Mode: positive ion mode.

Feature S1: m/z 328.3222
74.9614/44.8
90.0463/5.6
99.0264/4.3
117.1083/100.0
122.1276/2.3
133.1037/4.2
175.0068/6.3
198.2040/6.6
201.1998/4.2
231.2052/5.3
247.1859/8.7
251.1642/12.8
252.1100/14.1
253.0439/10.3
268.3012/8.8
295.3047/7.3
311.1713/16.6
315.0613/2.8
The ion is C20H42NO2+. Some main peaks are unassigned, so the spectrum may be mixed. Retention 824 s.

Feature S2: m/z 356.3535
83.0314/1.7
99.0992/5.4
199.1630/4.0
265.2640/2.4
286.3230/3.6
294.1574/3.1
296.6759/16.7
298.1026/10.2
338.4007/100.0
The ion is C22H46NO2+. Some main peaks are unassigned, so the spectrum may be mixed. Retention 826 s.

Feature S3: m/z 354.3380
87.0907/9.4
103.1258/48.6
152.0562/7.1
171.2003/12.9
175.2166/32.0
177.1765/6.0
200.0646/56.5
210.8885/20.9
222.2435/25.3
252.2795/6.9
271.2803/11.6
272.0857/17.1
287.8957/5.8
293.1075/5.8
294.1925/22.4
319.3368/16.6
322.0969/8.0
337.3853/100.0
Tentative composition C22H44NO2+. Some main peaks are unassigned, so the spectrum may be mixed. Retention 826 s.

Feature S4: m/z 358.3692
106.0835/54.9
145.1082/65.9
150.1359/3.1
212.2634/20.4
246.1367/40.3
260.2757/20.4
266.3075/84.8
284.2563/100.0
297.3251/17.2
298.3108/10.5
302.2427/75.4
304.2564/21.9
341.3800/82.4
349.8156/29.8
Tentative composition C22H48NO2+. Some main peaks are unassigned, so the spectrum may be mixed. Retention 828 s.

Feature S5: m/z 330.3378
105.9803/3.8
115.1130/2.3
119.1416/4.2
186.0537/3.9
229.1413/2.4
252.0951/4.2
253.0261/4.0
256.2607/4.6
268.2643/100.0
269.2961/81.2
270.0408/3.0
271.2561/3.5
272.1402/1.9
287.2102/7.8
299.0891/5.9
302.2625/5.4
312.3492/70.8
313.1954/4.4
The ion is C20H44NO2+. Some main peaks are unassigned, so the spectrum may be mixed. Retention 831 s.

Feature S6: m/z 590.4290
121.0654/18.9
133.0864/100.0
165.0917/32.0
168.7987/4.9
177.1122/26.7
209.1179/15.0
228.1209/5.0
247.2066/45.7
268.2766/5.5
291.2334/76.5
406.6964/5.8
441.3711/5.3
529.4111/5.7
[M+NH4]+ of C31H56O9; a weak lead is CCCCCCCCCc1ccc(OCCOCCOCCOCCOCCOCCOCCOCCO)cc1 or something close to it. Retention 834 s.
Structure candidates for C31H56O9 [M+NH4]+, most likely first: CCCCCCCCCc1ccc(OCCOCCOCCOCCOCCOCCOCCOCCO)cc1, p=34%; CCC(C)CCC(CC)c1ccc(OCCOCCOCCOCCOCCOCCOCCOCCO)cc1, p=4%; CCCCCCC(C)(C)c1ccc(OCCOCCOCCOCCOCCOCCOCCOCCO)cc1, p=4%; CCCCC(CCCC)c1ccc(OCCOCCOCCOCCOCCOCCOCCOCCO)cc1, p=3%; other, p=55%

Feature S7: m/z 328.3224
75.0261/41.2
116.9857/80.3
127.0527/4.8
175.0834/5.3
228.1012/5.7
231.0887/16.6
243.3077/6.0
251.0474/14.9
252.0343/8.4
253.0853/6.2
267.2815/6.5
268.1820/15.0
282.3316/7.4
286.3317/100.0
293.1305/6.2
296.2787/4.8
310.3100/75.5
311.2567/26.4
Tentative composition C20H42NO2+. Some main peaks are unassigned, so the spectrum may be mixed. Retention 835 s.

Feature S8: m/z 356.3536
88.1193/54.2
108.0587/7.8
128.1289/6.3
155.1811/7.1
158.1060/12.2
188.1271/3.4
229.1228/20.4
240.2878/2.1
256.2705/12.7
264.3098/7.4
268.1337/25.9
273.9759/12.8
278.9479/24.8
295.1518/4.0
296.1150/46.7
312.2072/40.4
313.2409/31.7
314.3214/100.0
The ion is C22H46NO2+. Some main peaks are unassigned, so the spectrum may be mixed. Retention 836 s.

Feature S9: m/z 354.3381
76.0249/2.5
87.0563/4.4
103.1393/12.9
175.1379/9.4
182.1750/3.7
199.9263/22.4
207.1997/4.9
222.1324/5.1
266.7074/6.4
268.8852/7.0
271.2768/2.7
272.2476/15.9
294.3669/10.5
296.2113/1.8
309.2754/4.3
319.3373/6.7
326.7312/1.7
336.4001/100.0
Tentative composition C22H44NO2+. A better scan would help confirm this. Some main peaks are unassigned, so the spectrum may be mixed. Retention 836 s.

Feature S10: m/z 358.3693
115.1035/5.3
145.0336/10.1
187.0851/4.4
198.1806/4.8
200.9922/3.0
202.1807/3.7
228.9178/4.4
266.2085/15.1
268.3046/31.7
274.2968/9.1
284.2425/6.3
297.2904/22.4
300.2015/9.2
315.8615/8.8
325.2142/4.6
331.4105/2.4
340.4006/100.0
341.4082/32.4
Tentative composition C22H48NO2+. Some main peaks are unassigned, so the spectrum may be mixed. Retention 838 s.

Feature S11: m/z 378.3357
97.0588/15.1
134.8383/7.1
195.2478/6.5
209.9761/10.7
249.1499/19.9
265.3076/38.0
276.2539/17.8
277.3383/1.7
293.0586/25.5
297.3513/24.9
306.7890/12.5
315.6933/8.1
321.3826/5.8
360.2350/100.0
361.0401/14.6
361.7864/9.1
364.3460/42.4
Tentative composition C22H45NNaO2+. Another ion of the same compound would help confirm this. Some main peaks are unassigned, so the spectrum may be mixed. Retention 839 s.

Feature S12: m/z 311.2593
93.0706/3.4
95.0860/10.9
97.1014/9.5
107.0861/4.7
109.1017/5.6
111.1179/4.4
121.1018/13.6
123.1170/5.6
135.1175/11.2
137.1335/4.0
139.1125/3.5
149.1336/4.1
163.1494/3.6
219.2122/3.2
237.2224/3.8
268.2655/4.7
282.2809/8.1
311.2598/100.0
Main product ions: 135.1175 C10H15+, 121.1018 C9H13+. The ion is C19H35O3+. Retention 839 s.

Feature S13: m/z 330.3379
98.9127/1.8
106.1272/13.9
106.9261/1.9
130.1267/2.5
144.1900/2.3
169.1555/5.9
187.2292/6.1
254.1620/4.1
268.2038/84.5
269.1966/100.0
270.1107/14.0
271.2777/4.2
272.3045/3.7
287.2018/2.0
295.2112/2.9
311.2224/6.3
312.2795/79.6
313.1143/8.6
Tentative composition C20H44NO2+. Some main peaks are unassigned, so the spectrum may be mixed. Retention 841 s.

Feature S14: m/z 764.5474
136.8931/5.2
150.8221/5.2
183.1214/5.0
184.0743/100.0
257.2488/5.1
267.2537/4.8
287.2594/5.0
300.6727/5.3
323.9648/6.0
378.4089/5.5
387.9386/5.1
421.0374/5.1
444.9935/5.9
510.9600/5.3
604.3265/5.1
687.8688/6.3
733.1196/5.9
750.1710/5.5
Main product ions: 287.2594 C17H35O3+, 257.2488 C16H33O2+, 184.0743 C5H15NO4P+. Tentatively the lipid PS 34:0 (C40H78NO10P, [M+H]+). Retention 842 s.

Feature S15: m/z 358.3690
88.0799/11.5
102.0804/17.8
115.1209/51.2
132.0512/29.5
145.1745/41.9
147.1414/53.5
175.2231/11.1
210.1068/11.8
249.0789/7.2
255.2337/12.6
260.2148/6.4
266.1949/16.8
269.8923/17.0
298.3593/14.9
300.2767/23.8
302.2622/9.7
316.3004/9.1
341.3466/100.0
Tentative composition C22H48NO2+. Retention 849 s.

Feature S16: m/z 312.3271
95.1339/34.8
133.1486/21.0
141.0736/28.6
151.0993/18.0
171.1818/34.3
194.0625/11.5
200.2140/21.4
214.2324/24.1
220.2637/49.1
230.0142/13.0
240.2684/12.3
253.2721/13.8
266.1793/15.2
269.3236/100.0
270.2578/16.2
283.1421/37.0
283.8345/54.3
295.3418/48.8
Tentative composition C20H42NO+. Some main peaks are unassigned, so the spectrum may be mixed. Retention 850 s.

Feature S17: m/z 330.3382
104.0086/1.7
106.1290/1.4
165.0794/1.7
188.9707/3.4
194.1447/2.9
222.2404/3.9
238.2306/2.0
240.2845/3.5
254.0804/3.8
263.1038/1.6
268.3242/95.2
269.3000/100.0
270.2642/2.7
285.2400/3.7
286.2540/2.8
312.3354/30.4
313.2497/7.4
Tentative composition C20H44NO2+. A better scan would help confirm this. Some main peaks are unassigned, so the spectrum may be mixed. Retention 851 s.

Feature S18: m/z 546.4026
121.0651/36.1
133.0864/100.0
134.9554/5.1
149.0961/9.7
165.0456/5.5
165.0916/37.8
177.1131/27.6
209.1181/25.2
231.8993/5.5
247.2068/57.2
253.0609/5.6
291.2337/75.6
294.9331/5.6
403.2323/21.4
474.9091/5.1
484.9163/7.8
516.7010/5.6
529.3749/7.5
[M+NH4]+ of C29H52O8; a weak lead is CCCCCCCCCc1ccc(OCCOCCOCCOCCOCCOCCOCCO)cc1 or something close to it. Retention 851 s.
Structure candidates for C29H52O8 [M+NH4]+, most likely first: CCCCCCCCCc1ccc(OCCOCCOCCOCCOCCOCCOCCO)cc1, p=21%; CCCCCCC(C)(C)c1ccc(OCCOCCOCCOCCOCCOCCOCCO)cc1, p=17%; other, p=62%

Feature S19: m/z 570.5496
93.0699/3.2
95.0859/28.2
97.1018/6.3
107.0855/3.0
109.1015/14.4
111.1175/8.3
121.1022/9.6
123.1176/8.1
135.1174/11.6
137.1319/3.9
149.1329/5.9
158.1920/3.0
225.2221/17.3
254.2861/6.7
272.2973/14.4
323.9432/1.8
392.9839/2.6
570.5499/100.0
Small ions: 135.1174 C10H15+, 121.1022 C9H13+, 111.1175 C8H15+, 109.1015 C8H13+, 95.0859 C7H11+. Retention 854 s.

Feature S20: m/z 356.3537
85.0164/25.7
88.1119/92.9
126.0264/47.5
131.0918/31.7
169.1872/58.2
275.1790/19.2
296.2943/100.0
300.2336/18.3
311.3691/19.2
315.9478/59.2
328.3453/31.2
Likely formula C22H45NO2 ([M+H]+, ion C22H46NO2+). Some main peaks are unassigned, so the spectrum may be mixed. Retention 856 s.

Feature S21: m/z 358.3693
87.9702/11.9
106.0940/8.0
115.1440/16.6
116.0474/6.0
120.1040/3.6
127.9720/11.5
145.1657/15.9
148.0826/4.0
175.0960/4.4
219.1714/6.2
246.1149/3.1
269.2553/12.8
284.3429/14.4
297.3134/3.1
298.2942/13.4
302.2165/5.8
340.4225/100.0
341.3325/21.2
Tentative composition C22H48NO2+. Some main peaks are unassigned, so the spectrum may be mixed. Retention 859 s.

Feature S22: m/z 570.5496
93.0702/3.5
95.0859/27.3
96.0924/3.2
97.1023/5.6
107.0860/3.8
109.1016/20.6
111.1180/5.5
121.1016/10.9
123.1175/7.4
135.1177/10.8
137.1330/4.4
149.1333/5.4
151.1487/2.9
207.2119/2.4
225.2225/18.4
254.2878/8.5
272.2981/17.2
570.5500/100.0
Small ions: 135.1177 C10H15+, 123.1175 C9H15+, 121.1016 C9H13+, 109.1016 C8H13+, 95.0859 C7H11+. Retention 864 s.

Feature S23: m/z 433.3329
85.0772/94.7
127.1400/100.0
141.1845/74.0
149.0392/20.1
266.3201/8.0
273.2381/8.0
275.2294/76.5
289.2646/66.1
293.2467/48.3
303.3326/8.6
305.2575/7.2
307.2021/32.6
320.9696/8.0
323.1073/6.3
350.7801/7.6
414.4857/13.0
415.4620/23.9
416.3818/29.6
Tentative composition C27H45O4+. A better scan would help confirm this. Some main peaks are unassigned, so the spectrum may be mixed. Retention 867 s.

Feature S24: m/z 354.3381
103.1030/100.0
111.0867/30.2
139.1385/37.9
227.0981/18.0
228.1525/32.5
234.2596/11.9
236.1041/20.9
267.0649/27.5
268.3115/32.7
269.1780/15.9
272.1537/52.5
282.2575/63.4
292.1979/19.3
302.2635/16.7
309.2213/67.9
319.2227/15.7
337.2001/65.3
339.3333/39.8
Tentative composition C22H44NO2+. A better scan would help confirm this. Some main peaks are unassigned, so the spectrum may be mixed. Retention 868 s.

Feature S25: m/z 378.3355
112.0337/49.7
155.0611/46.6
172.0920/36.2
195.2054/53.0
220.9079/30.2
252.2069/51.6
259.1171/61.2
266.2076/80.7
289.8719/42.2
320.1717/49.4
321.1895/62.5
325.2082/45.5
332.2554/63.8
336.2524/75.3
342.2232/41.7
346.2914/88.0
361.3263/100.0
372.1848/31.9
Tentative composition C22H45NNaO2+. Another ion of the same compound would help confirm this. Some main peaks are unassigned, so the spectrum may be mixed. Retention 870 s.

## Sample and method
Organism or sample type: Homo sapiens
MS platform: LTQ Orbitrap Velos
Time: 48 h
Material: cells
Strain: HEK293T
Treatment: viral protein S plasmid
Project: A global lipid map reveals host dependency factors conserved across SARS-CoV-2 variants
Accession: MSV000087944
